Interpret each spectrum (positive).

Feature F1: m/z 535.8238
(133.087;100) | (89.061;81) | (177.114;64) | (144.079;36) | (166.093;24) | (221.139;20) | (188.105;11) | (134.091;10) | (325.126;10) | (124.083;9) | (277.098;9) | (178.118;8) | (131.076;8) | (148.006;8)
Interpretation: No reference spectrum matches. No confident formula. Low-mass fragments fit 89.061 C4H9O2+. RT 237 s.

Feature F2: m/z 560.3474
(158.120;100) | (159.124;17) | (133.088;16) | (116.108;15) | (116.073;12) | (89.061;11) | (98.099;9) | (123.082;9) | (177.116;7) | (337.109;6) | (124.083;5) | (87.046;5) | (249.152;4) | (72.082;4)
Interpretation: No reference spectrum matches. No confident formula. Low-mass fragments fit 158.120 C8H16NO2+, 89.061 C4H9O2+. RT 244 s.

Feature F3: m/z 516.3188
(89.062;100) C4H9O2+ | (133.087;92) C6H13O3+ | (462.271;89) C22H40NO9+ | (305.140;63) | (126.023;46) | (337.254;38) C24H33O+ | (177.114;31) C8H17O4+ | (415.324;30) | (124.082;27) | (319.248;26) C17H35O5+ | (102.069;26) | (208.068;22) | (159.120;20) | (107.087;18) C8H11+
Interpretation: Best ion formula, uncertain: C26H46NO9+. This scan alone may not settle the call. Estimated probability 0.72. RT 238 s.

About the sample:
Species: Homo sapiens
Instrument: maXis
Study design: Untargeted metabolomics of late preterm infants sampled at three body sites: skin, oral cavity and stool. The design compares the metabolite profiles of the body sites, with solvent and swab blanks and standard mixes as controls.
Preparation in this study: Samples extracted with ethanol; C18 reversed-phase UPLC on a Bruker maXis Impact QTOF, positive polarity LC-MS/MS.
Clinical group: healthy late preterm infant
Method: C18 RP-UPLC maXis Impact positive mode
Material: feces
MassIVE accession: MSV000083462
